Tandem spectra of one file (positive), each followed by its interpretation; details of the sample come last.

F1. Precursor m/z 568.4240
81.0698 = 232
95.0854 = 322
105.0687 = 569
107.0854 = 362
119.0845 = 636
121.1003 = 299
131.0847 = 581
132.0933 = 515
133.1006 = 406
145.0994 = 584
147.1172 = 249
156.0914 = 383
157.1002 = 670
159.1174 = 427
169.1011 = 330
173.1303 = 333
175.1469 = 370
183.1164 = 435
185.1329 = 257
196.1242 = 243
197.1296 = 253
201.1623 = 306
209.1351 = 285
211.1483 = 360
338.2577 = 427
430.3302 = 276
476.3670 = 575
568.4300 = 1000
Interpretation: Fragments with one fitting formula: 169.1011 C13H13+, 159.1174 C12H15+, 147.1172 C11H15+, 133.1006 C10H13+, 107.0854 C8H11+, 95.0854 C7H11+, 81.0698 C6H9+. No formula scored well. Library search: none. Retention time: 24.0 min.

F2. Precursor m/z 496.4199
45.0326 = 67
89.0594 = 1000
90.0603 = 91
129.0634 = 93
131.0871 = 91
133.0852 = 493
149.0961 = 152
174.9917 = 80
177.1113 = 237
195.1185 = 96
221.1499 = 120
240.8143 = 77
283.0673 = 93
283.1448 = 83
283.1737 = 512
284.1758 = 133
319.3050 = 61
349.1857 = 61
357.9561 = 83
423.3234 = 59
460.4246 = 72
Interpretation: Best ion formula, uncertain: C26H58NO7+. This scan alone may not settle the call. Retention time: 24.1 min.
Annotated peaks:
  m/z 283.1737 C12H27O7+
  m/z 149.0961 C10H13O+
  m/z 45.0326 C2H5O+
Possible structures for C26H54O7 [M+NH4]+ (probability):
  3,6,9,12,15,18-Hexaoxadotriacontan-1-ol, CCCCCCCCCCCCCCOCCOCCOCCOCCOCCOCCO: 0.25
  something else: 0.75

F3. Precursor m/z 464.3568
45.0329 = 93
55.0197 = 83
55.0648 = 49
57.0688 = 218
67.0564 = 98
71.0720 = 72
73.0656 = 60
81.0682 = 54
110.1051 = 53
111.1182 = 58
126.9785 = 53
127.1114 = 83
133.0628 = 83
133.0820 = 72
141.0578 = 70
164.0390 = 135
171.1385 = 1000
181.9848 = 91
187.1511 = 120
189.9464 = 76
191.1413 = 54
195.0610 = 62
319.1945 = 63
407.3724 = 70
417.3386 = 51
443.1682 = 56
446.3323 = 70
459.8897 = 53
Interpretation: Tentatively Tetraethylene glycol di(2-ethylhexanoate), CCCCC(CC)C(=O)OCCOCCOCCOCCOC(=O)C(CC)CCCC or a related isomer (C24H46O7, [M+NH4]+). Retention time: 24.1 min.
Annotated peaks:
  m/z 191.1413 C13H19O+
  m/z 171.1385 C10H19O2+
  m/z 127.1114 C8H15O+
  m/z 73.0656 C4H9O+
  m/z 57.0688 C4H9+
  m/z 45.0329 C2H5O+
Possible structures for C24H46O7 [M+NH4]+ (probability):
  Tetraethylene glycol di(2-ethylhexanoate), CCCCC(CC)C(=O)OCCOCCOCCOCCOC(=O)C(CC)CCCC: 0.44
  CC(C)CCCCC(=O)OCCOCCOCCOCCOC(=O)CCCCC(C)C: 0.08
  CCCCCCCC(=O)OCCOCCOCCOCCOC(=O)C(CC)CCCC: 0.07
  2-[2-[2-(2-octanoyloxyethoxy)ethoxy]ethoxy]ethyl octanoate, CCCCCCCC(=O)OCCOCCOCCOCCOC(=O)CCCCCCC: 0.07
  something else: 0.34

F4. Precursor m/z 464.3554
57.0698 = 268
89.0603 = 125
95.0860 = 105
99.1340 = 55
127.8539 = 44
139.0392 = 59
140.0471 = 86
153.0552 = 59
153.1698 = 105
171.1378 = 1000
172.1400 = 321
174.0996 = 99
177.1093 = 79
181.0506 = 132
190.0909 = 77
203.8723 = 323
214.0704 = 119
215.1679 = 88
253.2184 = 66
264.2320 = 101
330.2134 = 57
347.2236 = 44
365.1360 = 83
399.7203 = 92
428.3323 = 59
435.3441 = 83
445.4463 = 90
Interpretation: Best ion formula, uncertain: C24H50NO7+. Retention time: 24.1 min.
Annotated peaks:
  m/z 171.1378 C10H19O2+
  m/z 153.0552 C8H9O3+
  m/z 139.0392 C7H7O3+
  m/z 95.0860 C7H11+
  m/z 57.0698 C4H9+

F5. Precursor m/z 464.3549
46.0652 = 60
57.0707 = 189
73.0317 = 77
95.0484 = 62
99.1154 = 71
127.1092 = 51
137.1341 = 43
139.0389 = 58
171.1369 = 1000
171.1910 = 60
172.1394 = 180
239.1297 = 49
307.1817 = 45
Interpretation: Tentatively Tetraethylene glycol di(2-ethylhexanoate), CCCCC(CC)C(=O)OCCOCCOCCOCCOC(=O)C(CC)CCCC (C24H46O7, [M+NH4]+). Retention time: 24.1 min.
Annotated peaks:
  m/z 171.1369 C10H19O2+
  m/z 139.0389 C7H7O3+
  m/z 99.1154 C7H15+
  m/z 95.0484 C6H7O+
  m/z 57.0707 C4H9+
Possible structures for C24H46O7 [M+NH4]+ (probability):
  Tetraethylene glycol di(2-ethylhexanoate), CCCCC(CC)C(=O)OCCOCCOCCOCCOC(=O)C(CC)CCCC: 0.62
  something else: 0.38

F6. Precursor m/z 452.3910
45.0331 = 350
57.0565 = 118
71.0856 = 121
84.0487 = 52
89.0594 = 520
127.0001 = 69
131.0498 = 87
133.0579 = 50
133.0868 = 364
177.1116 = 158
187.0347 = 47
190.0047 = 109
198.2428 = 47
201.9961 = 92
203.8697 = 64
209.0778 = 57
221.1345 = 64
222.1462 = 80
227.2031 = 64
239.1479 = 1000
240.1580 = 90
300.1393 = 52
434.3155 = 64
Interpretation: Best ion formula, uncertain: C24H54NO6+. This scan alone may not settle the call. Retention time: 24.2 min.
Annotated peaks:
  m/z 239.1479 C10H23O6+
  m/z 71.0856 C5H11+
  m/z 45.0331 C2H5O+
Possible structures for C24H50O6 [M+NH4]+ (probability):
  CCCCCCCCCCCCCCOCCOCCOCCOCCOCCO: 0.27
  CCCCCCCOCCOCCOCCOCCOCCOCCCCCCC: 0.06
  something else: 0.67

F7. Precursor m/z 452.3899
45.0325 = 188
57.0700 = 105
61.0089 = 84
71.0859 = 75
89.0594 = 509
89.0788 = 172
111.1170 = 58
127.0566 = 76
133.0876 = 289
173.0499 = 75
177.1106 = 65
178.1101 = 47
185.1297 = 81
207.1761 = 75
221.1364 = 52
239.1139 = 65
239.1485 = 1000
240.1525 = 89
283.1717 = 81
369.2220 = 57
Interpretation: Best ion formula, uncertain: C24H54NO6+. This scan alone may not settle the call. Retention time: 24.2 min.
Annotated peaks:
  m/z 239.1485 C10H23O6+
  m/z 111.1170 C8H15+
  m/z 71.0859 C5H11+
  m/z 57.0700 C4H9+
  m/z 45.0325 C2H5O+

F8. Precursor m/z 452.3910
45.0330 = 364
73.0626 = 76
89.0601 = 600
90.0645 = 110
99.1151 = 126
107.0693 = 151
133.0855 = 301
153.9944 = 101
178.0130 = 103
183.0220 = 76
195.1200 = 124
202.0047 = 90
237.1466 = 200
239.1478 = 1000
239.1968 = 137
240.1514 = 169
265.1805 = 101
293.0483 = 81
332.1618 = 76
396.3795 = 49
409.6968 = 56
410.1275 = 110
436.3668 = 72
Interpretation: Best ion formula, uncertain: C24H54NO6+. This scan alone may not settle the call. Retention time: 24.2 min.
Annotated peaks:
  m/z 239.1478 C10H23O6+
  m/z 107.0693 C4H11O3+
  m/z 45.0330 C2H5O+
Possible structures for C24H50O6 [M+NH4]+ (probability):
  CCCCCCCCCCCCCCOCCOCCOCCOCCOCCO: 0.27
  CCCCCCCOCCOCCOCCOCCOCCOCCCCCCC: 0.06
  something else: 0.67

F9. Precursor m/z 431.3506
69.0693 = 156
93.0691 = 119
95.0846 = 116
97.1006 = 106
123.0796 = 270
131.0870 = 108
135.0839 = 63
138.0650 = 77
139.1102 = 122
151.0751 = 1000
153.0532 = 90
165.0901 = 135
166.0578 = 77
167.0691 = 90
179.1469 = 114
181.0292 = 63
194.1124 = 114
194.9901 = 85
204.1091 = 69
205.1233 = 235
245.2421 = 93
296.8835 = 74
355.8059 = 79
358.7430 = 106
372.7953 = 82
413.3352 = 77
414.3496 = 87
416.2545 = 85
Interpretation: Ion C28H47O3+, likely [M+H]+ of C28H46O3; structure open. Retention time: 24.2 min.
Annotated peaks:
  m/z 205.1233 C13H17O2+
  m/z 167.0691 C9H11O3+
  m/z 165.0901 C10H13O2+
  m/z 153.0532 C8H9O3+
  m/z 151.0751 C9H11O2+
  m/z 139.1102 C9H15O+
  m/z 123.0796 C8H11O+
  m/z 97.1006 C7H13+
  m/z 95.0846 C7H11+
  m/z 93.0691 C7H9+
  m/z 69.0693 C5H9+
Possible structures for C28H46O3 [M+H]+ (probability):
  CC(=CCC1=C(O)C(C)=C(C)C(=O)C1=O)CCCC(C)CCCC(C)CCCC(C)C: 0.18
  CC(=CC(O)C1=CC(=O)C(C)=C(C)C1=O)CCCC(C)CCCC(C)CCCC(C)C: 0.05
  Cc1c(O)cc2c(c1C)OC(C)(CCCC(C)CCCC(C)CCC1OC1(C)C)CC2 (in silico): 0.04
  CC(=CCC1=CC(=O)C(C)=C(C)C1=O)CCCC(C)CCCC(C)CCCC(C)CO (in silico): 0.04
  something else: 0.69

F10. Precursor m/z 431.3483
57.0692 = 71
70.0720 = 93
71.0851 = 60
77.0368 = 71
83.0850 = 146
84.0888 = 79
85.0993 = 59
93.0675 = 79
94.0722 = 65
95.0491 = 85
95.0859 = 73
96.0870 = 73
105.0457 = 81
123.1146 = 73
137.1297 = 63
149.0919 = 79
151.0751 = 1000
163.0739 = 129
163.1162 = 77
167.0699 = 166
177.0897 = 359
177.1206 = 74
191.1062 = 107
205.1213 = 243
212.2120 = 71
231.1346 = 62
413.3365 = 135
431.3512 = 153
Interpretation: Best ion formula, uncertain: C28H47O3+. This scan alone may not settle the call. Retention time: 24.2 min.
Annotated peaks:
  m/z 431.3512 precursor
  m/z 205.1213 C13H17O2+
  m/z 191.1062 C12H15O2+
  m/z 177.0897 C11H13O2+
  m/z 167.0699 C9H11O3+
  m/z 163.0739 C10H11O2+
  m/z 151.0751 C9H11O2+
  m/z 95.0859 C7H11+
  m/z 95.0491 C6H7O+
  m/z 83.0850 C6H11+
  m/z 71.0851 C5H11+
  m/z 57.0692 C4H9+

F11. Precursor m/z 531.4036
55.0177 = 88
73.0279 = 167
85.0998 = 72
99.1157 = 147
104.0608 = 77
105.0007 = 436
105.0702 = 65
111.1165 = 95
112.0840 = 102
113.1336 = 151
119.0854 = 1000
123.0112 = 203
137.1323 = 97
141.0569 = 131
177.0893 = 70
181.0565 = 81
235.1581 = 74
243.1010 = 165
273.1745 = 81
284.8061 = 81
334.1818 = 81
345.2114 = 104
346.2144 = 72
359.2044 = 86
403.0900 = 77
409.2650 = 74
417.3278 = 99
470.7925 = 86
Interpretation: Tentatively Didodecyl 3,3'-sulphinylbispropionate, CCCCCCCCCCCCOC(=O)CC[S+]([O-])CCC(=O)OCCCCCCCCCCCC or a related isomer (C30H58O5S, [M+H]+). Retention time: 24.3 min.
Annotated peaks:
  m/z 345.2114 C18H33O4S+
  m/z 177.0893 C11H13O2+
  m/z 137.1323 C10H17+
  m/z 123.0112 C3H7O3S+
  m/z 119.0854 C9H11+
  m/z 111.1165 C8H15+
  m/z 105.0702 C8H9+
  m/z 105.0007 C3H5O2S+
  m/z 99.1157 C7H15+
  m/z 85.0998 C6H13+
  m/z 73.0279 C3H5O2+
  m/z 55.0177 C3H3O+
Possible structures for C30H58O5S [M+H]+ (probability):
  Didodecyl 3,3'-sulphinylbispropionate, CCCCCCCCCCCCOC(=O)CC[S+]([O-])CCC(=O)OCCCCCCCCCCCC: 0.68
  something else: 0.32

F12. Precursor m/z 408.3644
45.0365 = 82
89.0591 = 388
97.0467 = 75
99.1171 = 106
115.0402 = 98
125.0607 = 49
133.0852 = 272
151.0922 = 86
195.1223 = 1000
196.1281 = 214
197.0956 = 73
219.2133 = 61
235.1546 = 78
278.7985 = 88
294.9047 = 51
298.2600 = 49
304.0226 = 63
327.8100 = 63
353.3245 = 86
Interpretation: Tentatively 2-[2-[2-(2-tetradecoxyethoxy)ethoxy]ethoxy]ethanol, CCCCCCCCCCCCCCOCCOCCOCCOCCO or a related isomer (C22H46O5, [M+NH4]+). Class: Organooxygen compounds. This scan alone may not settle the call. Retention time: 24.4 min.
Annotated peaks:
  m/z 195.1223 C8H19O5+
  m/z 125.0607 C7H9O2+
  m/z 99.1171 C7H15+
Possible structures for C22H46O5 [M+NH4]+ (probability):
  2-[2-[2-(2-tetradecoxyethoxy)ethoxy]ethoxy]ethanol, CCCCCCCCCCCCCCOCCOCCOCCOCCO: 0.54
  something else: 0.46

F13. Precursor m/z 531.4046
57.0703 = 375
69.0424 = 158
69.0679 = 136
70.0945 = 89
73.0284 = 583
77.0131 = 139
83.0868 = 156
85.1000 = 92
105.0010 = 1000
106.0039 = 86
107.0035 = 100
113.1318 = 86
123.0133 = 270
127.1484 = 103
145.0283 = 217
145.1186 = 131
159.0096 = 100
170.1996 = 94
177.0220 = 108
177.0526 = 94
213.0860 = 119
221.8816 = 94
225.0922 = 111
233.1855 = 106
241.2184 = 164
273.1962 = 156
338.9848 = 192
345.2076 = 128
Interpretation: Ion C30H59O5S+, likely [M+H]+ of C30H58O5S; structure open. Class: Carboxylic acids and derivatives. Retention time: 24.4 min.
Annotated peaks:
  m/z 345.2076 C18H33O4S+
  m/z 177.0220 C6H9O4S+
  m/z 159.0096 C6H7O3S+
  m/z 127.1484 C9H19+
  m/z 113.1318 C8H17+
  m/z 105.0010 C3H5O2S+
  m/z 85.1000 C6H13+
  m/z 73.0284 C3H5O2+
  m/z 57.0703 C4H9+
Possible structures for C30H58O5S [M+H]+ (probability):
  Didodecyl 3,3'-sulphinylbispropionate, CCCCCCCCCCCCOC(=O)CC[S+]([O-])CCC(=O)OCCCCCCCCCCCC: 0.39
  something else: 0.61

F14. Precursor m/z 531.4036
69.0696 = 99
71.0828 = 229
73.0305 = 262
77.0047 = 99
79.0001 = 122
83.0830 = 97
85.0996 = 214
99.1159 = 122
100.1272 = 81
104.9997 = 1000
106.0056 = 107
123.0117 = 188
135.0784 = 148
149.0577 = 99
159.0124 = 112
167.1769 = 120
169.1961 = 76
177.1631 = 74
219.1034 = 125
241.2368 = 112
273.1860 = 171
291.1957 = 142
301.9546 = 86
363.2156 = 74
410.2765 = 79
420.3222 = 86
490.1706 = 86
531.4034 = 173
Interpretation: Tentatively CCCCCCCCCCCCOC(=O)CCSCCC(=O)OCCCCCCC(O)CCCCC or a related isomer (C30H58O5S, [M+H]+). Class: Carboxylic acids and derivatives. Retention time: 24.4 min.
Annotated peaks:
  m/z 531.4034 precursor
  m/z 291.1957 C18H27O3+
  m/z 219.1034 C10H19O3S+
  m/z 177.1631 C13H21+
  m/z 169.1961 C12H25+
  m/z 123.0117 C3H7O3S+
  m/z 104.9997 C3H5O2S+
  m/z 99.1159 C7H15+
  m/z 77.0047 C2H5OS+
  m/z 69.0696 C5H9+
Possible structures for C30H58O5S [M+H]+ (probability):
  Didodecyl 3,3'-sulphinylbispropionate, CCCCCCCCCCCCOC(=O)CC[S+]([O-])CCC(=O)OCCCCCCCCCCCC: 0.22
  CCCCCCCCCCCCOC(=O)CCSCC(O)C(=O)OCCCCCCCCCCCC: 0.07
  CCCCCCCCCCCCOC(=O)CCSCCC(=O)OCCCCCCC(O)CCCCC: 0.07
  something else: 0.64

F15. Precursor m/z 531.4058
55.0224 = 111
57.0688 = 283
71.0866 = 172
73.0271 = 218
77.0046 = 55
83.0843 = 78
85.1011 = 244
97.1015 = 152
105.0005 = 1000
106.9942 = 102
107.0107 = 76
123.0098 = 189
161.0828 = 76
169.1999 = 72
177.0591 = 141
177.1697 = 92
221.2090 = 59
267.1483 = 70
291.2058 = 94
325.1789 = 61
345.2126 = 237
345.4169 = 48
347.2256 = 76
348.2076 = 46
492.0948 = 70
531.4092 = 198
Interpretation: [M+H]+ of C30H58O5S; probably CCCCCCCCCCCCOC(=O)CCSCCC(=O)OCCCCCCC(O)CCCCC or a near isomer. Class: Carboxylic acids and derivatives. Retention time: 24.4 min.
Annotated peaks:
  m/z 531.4092 precursor
  m/z 347.2256 C18H35O4S+
  m/z 123.0098 C3H7O3S+
  m/z 105.0005 C3H5O2S+
  m/z 97.1015 C7H13+
  m/z 85.1011 C6H13+
  m/z 83.0843 C6H11+
  m/z 77.0046 C2H5OS+
  m/z 73.0271 C3H5O2+
  m/z 71.0866 C5H11+
  m/z 57.0688 C4H9+
Possible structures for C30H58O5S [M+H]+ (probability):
  Didodecyl 3,3'-sulphinylbispropionate, CCCCCCCCCCCCOC(=O)CC[S+]([O-])CCC(=O)OCCCCCCCCCCCC: 0.30
  CCCCCCCCCCCCOC(=O)CCSCCC(=O)OCCCCCCC(O)CCCCC: 0.05
  CCCCCCCCCCCCOC(=O)CCSCC(O)C(=O)OCCCCCCCCCCCC: 0.04
  CC(C)CCCCCCCCCOC(=O)CC[S+]([O-])CCC(=O)OCCCCCCCCCC(C)C (in silico): 0.03
  CCCCCCCCCCCCOC(=O)CCSCCC(=O)OCCCCCCCCCCCCO (in silico): 0.03
  something else: 0.55

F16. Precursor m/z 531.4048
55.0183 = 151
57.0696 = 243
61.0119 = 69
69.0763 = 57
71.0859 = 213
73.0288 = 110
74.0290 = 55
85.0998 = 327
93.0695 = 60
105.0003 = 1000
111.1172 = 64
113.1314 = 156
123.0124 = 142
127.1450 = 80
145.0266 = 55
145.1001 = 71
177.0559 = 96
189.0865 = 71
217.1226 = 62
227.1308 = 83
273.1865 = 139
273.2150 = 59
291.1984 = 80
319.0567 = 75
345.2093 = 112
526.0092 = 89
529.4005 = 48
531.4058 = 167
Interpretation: [M+H]+ of C30H58O5S; probably CCCCCCCCCCCCOC(=O)CCSCCC(=O)OCCCCCCC(O)CCCCC or a near isomer. Class: Carboxylic acids and derivatives. Retention time: 24.5 min.
Annotated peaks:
  m/z 345.2093 C18H33O4S+
  m/z 291.1984 C15H31O3S+
  m/z 217.1226 C14H17O2+
  m/z 145.1001 C11H13+
  m/z 113.1314 C8H17+
  m/z 111.1172 C8H15+
  m/z 105.0003 C3H5O2S+
  m/z 93.0695 C7H9+
  m/z 85.0998 C6H13+
  m/z 73.0288 C3H5O2+
  m/z 71.0859 C5H11+
  m/z 57.0696 C4H9+
  m/z 55.0183 C3H3O+
Possible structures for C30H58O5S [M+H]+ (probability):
  Didodecyl 3,3'-sulphinylbispropionate, CCCCCCCCCCCCOC(=O)CC[S+]([O-])CCC(=O)OCCCCCCCCCCCC: 0.22
  CCCCCCCCCCCCOC(=O)CCSCCC(=O)OCCCCCCC(O)CCCCC: 0.09
  something else: 0.69

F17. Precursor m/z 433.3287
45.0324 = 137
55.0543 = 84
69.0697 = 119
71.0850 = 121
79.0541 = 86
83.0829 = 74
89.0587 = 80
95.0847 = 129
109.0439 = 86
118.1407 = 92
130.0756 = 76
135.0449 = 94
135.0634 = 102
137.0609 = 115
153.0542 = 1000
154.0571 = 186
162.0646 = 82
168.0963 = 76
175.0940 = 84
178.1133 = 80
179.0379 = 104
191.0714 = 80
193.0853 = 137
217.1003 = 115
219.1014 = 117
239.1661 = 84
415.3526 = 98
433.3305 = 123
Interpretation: Best ion formula, uncertain: C27H45O4+. Retention time: 24.5 min.
Annotated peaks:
  m/z 433.3305 precursor
  m/z 219.1014 C13H15O3+
  m/z 193.0853 C11H13O3+
  m/z 153.0542 C8H9O3+
  m/z 135.0449 C8H7O2+
  m/z 95.0847 C7H11+
  m/z 79.0541 C6H7+
  m/z 71.0850 C5H11+
  m/z 69.0697 C5H9+
  m/z 55.0543 C4H7+
  m/z 45.0324 C2H5O+

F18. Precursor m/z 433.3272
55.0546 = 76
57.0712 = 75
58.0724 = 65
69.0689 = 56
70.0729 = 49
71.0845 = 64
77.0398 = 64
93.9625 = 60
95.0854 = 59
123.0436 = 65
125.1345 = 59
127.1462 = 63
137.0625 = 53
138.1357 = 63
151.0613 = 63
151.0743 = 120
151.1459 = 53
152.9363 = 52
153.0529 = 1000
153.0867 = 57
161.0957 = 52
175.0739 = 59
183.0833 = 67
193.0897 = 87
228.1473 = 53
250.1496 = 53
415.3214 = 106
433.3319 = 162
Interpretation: Best ion formula, uncertain: C27H45O4+. This scan alone may not settle the call. Much of the strong signal is not assigned to this ion. Retention time: 24.5 min.

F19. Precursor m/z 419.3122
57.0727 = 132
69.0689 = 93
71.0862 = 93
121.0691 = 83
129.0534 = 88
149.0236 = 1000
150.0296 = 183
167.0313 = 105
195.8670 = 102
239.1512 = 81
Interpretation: Ion C26H43O4+, likely [M+H]+ of C26H42O4; structure open. Class: Benzene and substituted derivatives. Retention time: 24.5 min.
Annotated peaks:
  m/z 149.0236 C8H5O3+
  m/z 129.0534 C6H9O3+
  m/z 71.0862 C5H11+
  m/z 69.0689 C5H9+
Possible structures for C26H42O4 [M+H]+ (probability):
  Diisononyl phthalate, CC(C)CCCCCCOC(=O)c1ccccc1C(=O)OCCCCCCC(C)C: 0.27
  something else: 0.73

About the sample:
Organism or sample type: Nepenthes x ventrata
Acquired on: Bruker Daltonics maXis series
Method: diluted 1:10 injection, positive mode
Extract: polar (methanol buffer)
Material: leaf blade
Treatment: fed Drosophila melanogaster
Time: 72 h
Project: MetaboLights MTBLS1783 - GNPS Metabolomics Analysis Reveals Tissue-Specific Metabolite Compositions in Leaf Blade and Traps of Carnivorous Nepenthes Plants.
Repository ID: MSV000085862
